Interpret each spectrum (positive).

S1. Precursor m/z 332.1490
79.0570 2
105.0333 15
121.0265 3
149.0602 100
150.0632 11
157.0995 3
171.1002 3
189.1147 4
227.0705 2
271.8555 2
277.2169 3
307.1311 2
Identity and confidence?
Tentatively Diethylene glycol dibenzoate, O=C(OCCOCCOC(=O)c1ccccc1)c1ccccc1 or a related isomer (C18H18O5, [M+NH4]+). RT = 4.0 min.
Peak assignments: 105.0333: C7H5O+; 149.0602: C9H9O2+
Ranked candidates for C18H18O5 [M+NH4]+: Diethylene glycol dibenzoate, O=C(OCCOCCOC(=O)c1ccccc1)c1ccccc1: 0.37; something else: 0.63

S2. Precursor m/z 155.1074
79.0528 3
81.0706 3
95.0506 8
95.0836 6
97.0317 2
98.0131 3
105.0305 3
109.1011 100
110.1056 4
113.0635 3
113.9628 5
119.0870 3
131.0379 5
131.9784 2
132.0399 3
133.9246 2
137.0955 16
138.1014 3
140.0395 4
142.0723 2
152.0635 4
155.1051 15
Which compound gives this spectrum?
Likely formula C9H14O2 ([M+H]+, ion C9H15O2+). This scan alone may not settle the call. RT = 3.7 min.
Peak assignments: 109.1011: C8H13+ (loss of CH2O2)
Ranked candidates for C9H14O2 [M+H]+: 4-methyl-2-propan-2-yl-2,3-dihydropyran-6-one, CC1=CC(=O)OC(C(C)C)C1: 0.34; 2-nonen-4-olide, CCCCCC1C=CC(=O)O1: 0.14; 2-butan-2-yl-2,3-dihydropyran-6-one, CCC(C)C1CC=CC(=O)O1: 0.03; 2-butyl-3-methyl-2H-furan-5-one, CCCCC1OC(=O)C=C1C: 0.03; 2-(3-methylcyclohexen-1-yl)acetic acid, CC1C=C(CC(=O)O)CCC1: 0.03; something else: 0.43

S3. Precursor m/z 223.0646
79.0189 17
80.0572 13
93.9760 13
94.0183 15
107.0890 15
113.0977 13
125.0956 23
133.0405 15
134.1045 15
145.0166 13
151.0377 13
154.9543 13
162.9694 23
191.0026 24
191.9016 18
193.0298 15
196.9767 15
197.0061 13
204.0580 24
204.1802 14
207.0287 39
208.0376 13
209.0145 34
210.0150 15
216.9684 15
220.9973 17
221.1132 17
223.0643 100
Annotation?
Tentative composition C9H19S3+. This scan alone may not settle the call. Much of the strong signal is not assigned to this ion. RT = 3.8 min

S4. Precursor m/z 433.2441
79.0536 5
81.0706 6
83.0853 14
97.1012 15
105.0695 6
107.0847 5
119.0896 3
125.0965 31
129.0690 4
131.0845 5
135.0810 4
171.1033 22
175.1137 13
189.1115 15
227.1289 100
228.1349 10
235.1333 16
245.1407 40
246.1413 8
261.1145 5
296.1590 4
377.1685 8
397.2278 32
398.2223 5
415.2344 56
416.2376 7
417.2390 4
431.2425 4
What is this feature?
Tentative composition C21H37O9+. This scan alone may not settle the call. RT = 3.6 min.
Peak assignments: 79.0536: C6H7+; 81.0706: C6H9+; 83.0853: C6H11+; 97.1012: C7H13+; 105.0695: C8H9+; 125.0965: C8H13O+; 227.1289: C12H19O4+; 235.1333: C14H19O3+; 415.2344: C21H35O8+ (loss of H2O)

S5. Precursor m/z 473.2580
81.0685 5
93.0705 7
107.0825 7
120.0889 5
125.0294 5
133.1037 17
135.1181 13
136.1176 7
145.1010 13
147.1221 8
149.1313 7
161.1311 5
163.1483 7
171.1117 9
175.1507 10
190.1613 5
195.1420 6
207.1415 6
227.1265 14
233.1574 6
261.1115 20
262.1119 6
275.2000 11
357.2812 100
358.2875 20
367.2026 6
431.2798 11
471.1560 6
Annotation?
Likely formula C24H40O7S ([M+H]+, ion C24H41O7S+). RT = 3.9 min

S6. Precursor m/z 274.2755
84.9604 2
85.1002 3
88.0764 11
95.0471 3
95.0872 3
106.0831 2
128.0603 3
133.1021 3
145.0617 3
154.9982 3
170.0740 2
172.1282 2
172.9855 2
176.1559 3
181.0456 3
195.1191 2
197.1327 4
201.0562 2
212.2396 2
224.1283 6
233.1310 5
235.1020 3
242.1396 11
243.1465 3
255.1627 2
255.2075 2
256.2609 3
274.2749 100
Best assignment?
The ion is C16H36NO2+. RT = 3.9 min

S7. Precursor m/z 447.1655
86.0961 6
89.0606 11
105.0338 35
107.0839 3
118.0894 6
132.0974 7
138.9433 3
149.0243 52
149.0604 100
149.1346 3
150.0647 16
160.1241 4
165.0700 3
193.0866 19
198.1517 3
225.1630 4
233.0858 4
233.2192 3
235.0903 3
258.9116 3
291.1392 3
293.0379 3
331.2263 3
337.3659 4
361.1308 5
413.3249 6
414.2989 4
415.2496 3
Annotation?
Tentative composition C23H27O9+. Likely class: Benzene and substituted derivatives. RT = 3.9 min.
Peak assignments: 89.0606: C4H9O2+; 105.0338: C7H5O+; 149.0243: C8H5O3+; 149.0604: C9H9O2+; 193.0866: C11H13O3+
Ranked candidates for C23H26O9 [M+H]+: O=C(OCCOCCOCCOCCOC(=O)c1ccccc1C(=O)O)c1ccccc1 (in silico): 0.13; O=C(OCCOCCOC(=O)c1ccccc1C(=O)OCCOCCO)c1ccccc1 (in silico): 0.06; something else: 0.81

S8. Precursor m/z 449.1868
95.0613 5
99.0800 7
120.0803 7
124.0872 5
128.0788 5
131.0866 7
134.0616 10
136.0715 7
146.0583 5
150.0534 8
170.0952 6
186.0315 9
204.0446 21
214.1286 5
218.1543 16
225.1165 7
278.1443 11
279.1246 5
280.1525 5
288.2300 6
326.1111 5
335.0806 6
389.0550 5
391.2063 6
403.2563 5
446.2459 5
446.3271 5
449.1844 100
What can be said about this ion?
Likely formula C21H28N4O5S ([M+H]+, ion C21H29N4O5S+). This scan alone may not settle the call. RT = 3.7 min.
Peak assignments: 95.0613: C5H7N2+; 99.0800: C6H11O+; 120.0803: C8H10N+; 124.0872: C6H10N3+; 131.0866: C10H11+; 136.0715: C3H10N3O3+; 218.1543: C14H20NO+; 335.0806: C14H15N4O4S+; 449.1844: precursor

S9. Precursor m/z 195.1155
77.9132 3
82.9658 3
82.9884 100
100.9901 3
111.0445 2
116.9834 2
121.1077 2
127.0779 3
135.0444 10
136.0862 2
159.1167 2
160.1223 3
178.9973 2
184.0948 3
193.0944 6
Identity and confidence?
The ion is C8H20O3P+. This scan alone may not settle the call. RT = 3.8 min

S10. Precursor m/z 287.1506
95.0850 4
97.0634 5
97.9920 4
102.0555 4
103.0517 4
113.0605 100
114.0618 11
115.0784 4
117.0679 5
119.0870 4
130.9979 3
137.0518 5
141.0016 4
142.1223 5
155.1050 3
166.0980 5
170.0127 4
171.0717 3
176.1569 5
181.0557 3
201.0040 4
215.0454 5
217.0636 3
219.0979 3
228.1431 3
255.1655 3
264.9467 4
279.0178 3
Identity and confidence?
Tentative composition C14H23O6+. Another ion of the same compound would help confirm this. RT = 3.9 min.
Peak assignments: 95.0850: C7H11+; 113.0605: C6H9O2+

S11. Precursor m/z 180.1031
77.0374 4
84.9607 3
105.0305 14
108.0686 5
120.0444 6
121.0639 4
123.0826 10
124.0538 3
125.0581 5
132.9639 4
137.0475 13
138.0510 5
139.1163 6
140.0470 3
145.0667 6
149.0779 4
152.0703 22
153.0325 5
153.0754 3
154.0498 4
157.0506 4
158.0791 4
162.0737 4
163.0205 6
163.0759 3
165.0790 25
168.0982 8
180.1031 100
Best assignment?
The ion is C10H14NO2+. RT = 3.7 min

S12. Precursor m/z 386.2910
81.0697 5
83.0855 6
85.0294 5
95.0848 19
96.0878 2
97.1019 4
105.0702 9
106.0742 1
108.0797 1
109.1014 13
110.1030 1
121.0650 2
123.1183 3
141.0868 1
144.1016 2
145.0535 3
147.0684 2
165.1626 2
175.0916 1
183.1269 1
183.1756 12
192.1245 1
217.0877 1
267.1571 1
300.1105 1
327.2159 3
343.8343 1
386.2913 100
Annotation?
Likely formula C21H39NO5 ([M+H]+, ion C21H40NO5+). RT = 3.9 min.
Peak assignments: 81.0697: C6H9+; 83.0855: C6H11+; 85.0294: C4H5O2+; 95.0848: C7H11+; 97.1019: C7H13+; 105.0702: C8H9+; 109.1014: C8H13+; 121.0650: C8H9O+; 144.1016: C7H14NO2+; 145.0535: C9H7NO+•; 147.0684: C9H9NO+•; 183.1756: C12H23O+; 192.1245: C8H18NO4+; 386.2913: precursor

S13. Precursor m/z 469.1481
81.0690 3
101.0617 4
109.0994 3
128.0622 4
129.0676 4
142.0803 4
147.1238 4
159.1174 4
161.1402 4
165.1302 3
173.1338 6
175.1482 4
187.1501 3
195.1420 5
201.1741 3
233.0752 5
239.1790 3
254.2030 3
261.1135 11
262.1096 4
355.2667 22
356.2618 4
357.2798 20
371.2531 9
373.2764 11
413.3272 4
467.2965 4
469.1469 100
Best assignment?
The ion is C23H26NaO9+. Another ion of the same compound would help confirm this. RT = 3.9 min

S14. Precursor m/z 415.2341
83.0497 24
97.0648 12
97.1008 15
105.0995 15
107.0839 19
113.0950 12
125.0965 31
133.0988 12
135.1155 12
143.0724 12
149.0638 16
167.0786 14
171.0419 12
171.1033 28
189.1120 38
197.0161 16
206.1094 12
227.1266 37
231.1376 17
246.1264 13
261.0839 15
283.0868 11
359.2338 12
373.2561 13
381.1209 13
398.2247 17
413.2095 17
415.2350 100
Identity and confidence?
The ion is C21H35O8+. This scan alone may not settle the call. Much of the strong signal is not assigned to this ion. RT = 3.6 min

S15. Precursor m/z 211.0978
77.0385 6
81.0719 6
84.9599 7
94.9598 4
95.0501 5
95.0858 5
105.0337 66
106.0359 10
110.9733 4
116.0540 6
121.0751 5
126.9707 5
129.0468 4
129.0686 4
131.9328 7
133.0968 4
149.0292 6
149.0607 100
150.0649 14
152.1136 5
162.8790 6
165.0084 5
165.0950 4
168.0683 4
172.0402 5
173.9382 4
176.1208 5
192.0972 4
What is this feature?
Likely formula C11H14O4 ([M+H]+, ion C11H15O4+). This scan alone may not settle the call. RT = 3.7 min.
Peak assignments: 77.0385: C6H5+; 95.0501: C6H7O+; 95.0858: C7H11+; 105.0337: C7H5O+; 149.0607: C9H9O2+ (loss of C2H6O2)
Ranked candidates for C11H14O4 [M+H]+: 2-(2-Hydroxyethoxy)ethyl benzoate, O=C(OCCOCCO)c1ccccc1: 0.28; something else: 0.72

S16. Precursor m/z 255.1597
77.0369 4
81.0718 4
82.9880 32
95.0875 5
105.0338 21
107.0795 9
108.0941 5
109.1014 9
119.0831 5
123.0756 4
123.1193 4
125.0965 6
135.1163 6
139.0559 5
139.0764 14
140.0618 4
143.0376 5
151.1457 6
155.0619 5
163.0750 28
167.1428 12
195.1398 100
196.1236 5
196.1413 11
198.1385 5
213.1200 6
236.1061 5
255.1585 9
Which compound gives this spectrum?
Tentative composition C14H23O4+. This scan alone may not settle the call. RT = 3.8 min

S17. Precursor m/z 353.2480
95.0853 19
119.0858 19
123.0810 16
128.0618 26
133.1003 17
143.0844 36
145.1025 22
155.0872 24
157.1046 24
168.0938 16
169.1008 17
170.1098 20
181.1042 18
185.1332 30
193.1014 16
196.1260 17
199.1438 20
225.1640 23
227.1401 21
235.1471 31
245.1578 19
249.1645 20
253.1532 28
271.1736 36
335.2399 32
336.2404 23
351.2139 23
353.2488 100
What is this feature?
The ion is C24H33O2+. This scan alone may not settle the call. RT = 3.6 min

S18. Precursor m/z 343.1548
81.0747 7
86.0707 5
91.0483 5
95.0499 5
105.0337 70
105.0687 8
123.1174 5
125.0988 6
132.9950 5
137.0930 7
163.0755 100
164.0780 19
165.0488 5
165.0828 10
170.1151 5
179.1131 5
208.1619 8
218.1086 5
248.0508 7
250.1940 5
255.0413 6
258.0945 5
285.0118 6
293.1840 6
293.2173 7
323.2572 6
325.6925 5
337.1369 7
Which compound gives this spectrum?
Tentatively Di(propylene glycol) dibenzoate, CC(COCC(C)OC(=O)c1ccccc1)OC(=O)c1ccccc1 (C20H22O5, [M+H]+). Likely class: Benzene and substituted derivatives. RT = 3.7 min.
Peak assignments: 95.0499: C6H7O+; 105.0337: C7H5O+; 123.1174: C9H15+; 163.0755: C10H11O2+
Ranked candidates for C20H22O5 [M+H]+: Di(propylene glycol) dibenzoate, CC(COCC(C)OC(=O)c1ccccc1)OC(=O)c1ccccc1: 0.51; 2-(2-benzoyloxypropoxy)propyl benzoate, CC(COC(=O)c1ccccc1)OCC(C)OC(=O)c1ccccc1: 0.07; 3-(3-benzoyloxypropoxy)propyl benzoate, O=C(OCCCOCCCOC(=O)c1ccccc1)c1ccccc1: 0.06; 3-(2-benzoyloxypropoxy)propyl benzoate, CC(COCCCOC(=O)c1ccccc1)OC(=O)c1ccccc1: 0.03; something else: 0.33

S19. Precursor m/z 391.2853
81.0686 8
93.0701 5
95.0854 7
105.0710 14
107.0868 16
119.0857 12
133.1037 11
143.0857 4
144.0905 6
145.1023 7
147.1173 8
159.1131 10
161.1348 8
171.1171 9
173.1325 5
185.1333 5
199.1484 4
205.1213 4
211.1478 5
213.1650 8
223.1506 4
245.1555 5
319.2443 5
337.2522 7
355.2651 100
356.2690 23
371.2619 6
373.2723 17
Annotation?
Likely cholic acid, CC(CCC(=O)O)C1CCC2C3C(O)CC4CC(O)CCC4(C)C3CC(O)C12C or a close isomer (C24H40O5, [M+H-H2O]+). RT = 3.9 min.
Peak assignments: 93.0701: C7H9+; 95.0854: C7H11+; 105.0710: C8H9+; 107.0868: C8H11+; 119.0857: C9H11+; 143.0857: C11H11+; 145.1023: C11H13+; 147.1173: C11H15+; 171.1171: C13H15+; 173.1325: C13H17+; 185.1333: C14H17+; 199.1484: C15H19+; 211.1478: C16H19+; 213.1650: C16H21+; 319.2443: C24H31+ (loss of H8O4); 337.2522: C24H33O+ (loss of 3 H2O); 355.2651: C24H35O2+ (loss of 2 H2O)
Ranked candidates: cholic acid, CC(CCC(=O)O)C1CCC2C3C(O)CC4CC(O)CCC4(C)C3CC(O)C12C as [M+H-H2O]+: 0.35; CC(CCC(=O)O)C1CCC2C3CCC4CC(O)CCC4(C)C34OC4CC12C as [M+H]+: 0.04; 3beta-Hydroxy-11-oxo-5beta-cholan-24-oic Acid, CC(CCC(=O)O)C1CCC2C3CCC4CC(O)CCC4(C)C3C(=O)CC12C as [M+H]+: 0.04; CC(CCC(=O)O)C1CCC2C3C(O)CC4CC(O)CCC4(C)C3C(O)CC12C as [M+H-H2O]+: 0.04; 3alpha,12alpha,15alpha-Trihydroxy-5beta-cholan-24-oic Acid, CC(CCC(=O)O)C1CC(O)C2C3CCC4CC(O)CCC4(C)C3CC(O)C12C as [M+H-H2O]+: 0.04; something else: 0.49

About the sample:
Organism or sample type: Homo sapiens
MS platform: maXis
Extract: ethanol extraction
Material: stool
Recent antibiotic use: <1 month
Data set: CMI - UVA Fecal Metabolomics 10.11.2018
